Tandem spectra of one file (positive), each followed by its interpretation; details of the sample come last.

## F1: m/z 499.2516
top, > 50 %: 237.1099 [C11H18NaO4+] 226.9516 158.9642 123.0416 [C5H8NaO2+] 90.9767
high, 20–50 %: 499.2489 [C23H40NaO10+ precursor] 311.1474 [C14H24NaO6+] 197.0786 [C8H14NaO4+] 195.0989 [C9H16NaO3+] 181.0836 [C8H14NaO3+] 179.0678 [C8H12NaO3+] 137.0574 [C6H10NaO2+]
mid, 5–20 %: 369.1886 [C17H30NaO7+] 351.1782 [C17H28NaO6+] 309.1666 [C15H26NaO5+] 295.1512 [C14H24NaO5+] 253.1043 [C11H18NaO5+] 251.1249 [C12H20NaO4+] 235.1313 [C12H20NaO3+] 221.1152 [C11H18NaO3+] 193.0837 [C9H14NaO3+] 177.0883 [C9H14NaO2+]
ID: Best ion formula, uncertain: C23H40NaO10+. tR 11.7 min.

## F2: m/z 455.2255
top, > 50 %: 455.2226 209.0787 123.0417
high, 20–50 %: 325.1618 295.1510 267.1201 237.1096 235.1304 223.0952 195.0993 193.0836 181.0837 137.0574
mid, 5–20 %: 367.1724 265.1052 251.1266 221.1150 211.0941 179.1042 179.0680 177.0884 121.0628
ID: Formula candidates: C21H36NaO9+ 0.23. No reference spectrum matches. tR 12.9 min.

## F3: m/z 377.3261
top, > 50 %: 89.0598
high, 20–50 %: 195.1228 [C8H19O5+] 133.0857
mid, 5–20 %: 319.1872 177.1133 151.0966 [C6H15O4+] 123.0801 [C8H11O+] 123.0416 121.1012 [C9H13+] 113.0595 [C6H9O2+] 111.0806 [C7H11O+] 111.0436 [C6H7O2+] 109.1010 [C8H13+] 107.0704 [C4H11O3+] 101.0597 [C5H9O2+] 99.0803 [C6H11O+] 99.0441 [C5H7O2+] 98.0682 97.0648 [C6H9O+] 95.0856 [C7H11+] 85.1011 [C6H13+] 81.0699 [C6H9+]
ID: Tentatively 2-[2-[2-(2-tridecoxyethoxy)ethoxy]ethoxy]ethanol, CCCCCCCCCCCCCOCCOCCOCCOCCO or a related isomer (C21H44O5, [M+H]+). tR 11.1 min.
Ranked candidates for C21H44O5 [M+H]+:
2-[2-[2-(2-tridecoxyethoxy)ethoxy]ethoxy]ethanol, CCCCCCCCCCCCCOCCOCCOCCOCCO: 56%
other: 44%

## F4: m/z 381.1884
top, > 50 %: 196.1261 195.1227 [C8H19O5+] 89.0598 [C4H9O2+]
high, 20–50 %: 381.1884 [C18H30NaO7+ precursor] 133.0859 [C6H13O3+] 90.0631
mid, 5–20 %: 323.1466 [C15H24NaO6+ (loss of C3H6O)] 237.1100 [C11H18NaO4+] 209.0785 [C9H14NaO4+] 195.0999 [C9H16NaO3+] 193.0838 [C9H14NaO3+] 178.1156 177.1121 [C8H17O4+] 151.0968 [C6H15O4+] 137.0574 [C6H10NaO2+] 134.0893 123.0417 [C5H8NaO2+] 107.0703 [C4H11O3+]
low, ≤ 5 %: 235.1310 223.0947 [C10H16NaO4+] 179.1043 179.0680 [C8H12NaO3+]
ID: Best ion formula, uncertain: C18H30NaO7+. tR 10.8 min.

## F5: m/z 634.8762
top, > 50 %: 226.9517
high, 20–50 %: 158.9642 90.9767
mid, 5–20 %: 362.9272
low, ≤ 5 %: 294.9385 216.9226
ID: Likely inorganic or metal-containing ion. tR 13.1 min.

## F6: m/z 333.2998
top, > 50 %: 151.0965 [C6H15O4+] 89.0598
high, 20–50 %: 91.0543 [C7H7+]
mid, 5–20 %: 241.2722 240.2688 133.0859 123.0804 [C8H11O+] 109.1010 [C8H13+] 97.0648 [C6H9O+] 95.0855 [C7H11+] 92.0575 85.1012 [C6H13+]
low, ≤ 5 %: 283.9914 275.1612 210.1211 170.0893 123.1167 [C9H15+] 107.0853 107.0704 [C4H11O3+] 99.0442 87.0441 83.0856
ID: Tentatively 2-[2-(2-tridecoxyethoxy)ethoxy]ethanol, CCCCCCCCCCCCCOCCOCCOCCO or a related isomer (C19H40O4, [M+H]+). Class: Organooxygen compounds. tR 11.1 min.
Ranked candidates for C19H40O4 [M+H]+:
2-[2-(2-tridecoxyethoxy)ethoxy]ethanol, CCCCCCCCCCCCCOCCOCCOCCO: 60%
2-[2-[2-(11-methyldodecoxy)ethoxy]ethoxy]ethanol, CC(C)CCCCCCCCCCOCCOCCOCCO: 4%
other: 36%

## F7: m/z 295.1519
top, > 50 %: 295.1515 [C14H24NaO5+ precursor] 237.1099 [C11H18NaO4+ (loss of C3H6O)] 90.9767
high, 20–50 %: 195.0992 [C9H16NaO3+] 179.0680 [C8H12NaO3+] 158.9642 123.0417 [C5H8NaO2+]
mid, 5–20 %: 226.9516 137.0574 [C6H10NaO2+]
low, ≤ 5 %: 235.1305 221.1148 207.0994 181.0834 177.0889
ID: Best ion formula, uncertain: C14H24NaO5+. tR 12.9 min.

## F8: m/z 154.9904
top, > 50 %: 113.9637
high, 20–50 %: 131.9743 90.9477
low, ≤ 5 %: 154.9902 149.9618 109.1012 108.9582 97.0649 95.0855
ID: Likely iron adduct ion: FeC4H7N2O+. tR 13.6 min.

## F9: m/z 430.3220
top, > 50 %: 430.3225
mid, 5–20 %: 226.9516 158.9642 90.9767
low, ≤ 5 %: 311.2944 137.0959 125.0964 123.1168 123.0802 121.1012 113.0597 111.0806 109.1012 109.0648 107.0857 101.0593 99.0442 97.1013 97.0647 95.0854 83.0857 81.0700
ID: Small ions: 137.0959 C9H13O+, 125.0964 C8H13O+, 123.1168 C9H15+, 123.0802 C8H11O+, 121.1012 C9H13+, 113.0597 C6H9O2+, 111.0806 C7H11O+, 109.1012 C8H13+, 109.0648 C7H9O+, 107.0857 C8H11+, 101.0593 C5H9O2+, 99.0442 C5H7O2+, 97.1013 C7H13+, 97.0647 C6H9O+, 95.0854 C7H11+, 83.0857 C6H11+, 81.0700 C6H9+. No formula scored well. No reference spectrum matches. tR 10.8 min.

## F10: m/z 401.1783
top, > 50 %: 137.0573 [C6H10NaO2+] 123.0416 [C5H8NaO2+]
high, 20–50 %: 271.1152 [C11H20NaO6+] 211.0943 [C9H16NaO4+] 197.0784 [C8H14NaO4+]
mid, 5–20 %: 327.1419 [C14H24NaO7+ (loss of C3H6O2)] 253.1406 [C12H22NaO4+] 253.1048 [C11H18NaO5+] 237.1102 [C11H18NaO4+] 213.1096 [C9H18NaO4+] 195.0987 [C9H16NaO3+] 193.0830 [C9H14NaO3+] 181.0839 [C8H14NaO3+] 179.0677 [C8H12NaO3+] 165.0524 [C7H10NaO3+] 155.0678 [C6H12NaO3+] 125.0210 [C4H6NaO3+] 121.0623 [C6H10NaO+]
low, ≤ 5 %: 295.1511 [C14H24NaO5+] 255.1197 [C11H20NaO5+] 209.0778 [C9H14NaO4+] 139.0729 [C6H12NaO2+]
ID: Likely formula C17H30O9 ([M+Na]+, ion C17H30NaO9+). tR 11.2 min.

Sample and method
Source given for the study: environmental samples
Acquired on: Q Exactive
Study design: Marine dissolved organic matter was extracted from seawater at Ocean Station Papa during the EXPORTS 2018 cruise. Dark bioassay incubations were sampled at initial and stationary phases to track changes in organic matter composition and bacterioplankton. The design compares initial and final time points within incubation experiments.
Time: initial
Material: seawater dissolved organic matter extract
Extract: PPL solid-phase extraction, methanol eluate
Setting: dark incubation experiment
Study: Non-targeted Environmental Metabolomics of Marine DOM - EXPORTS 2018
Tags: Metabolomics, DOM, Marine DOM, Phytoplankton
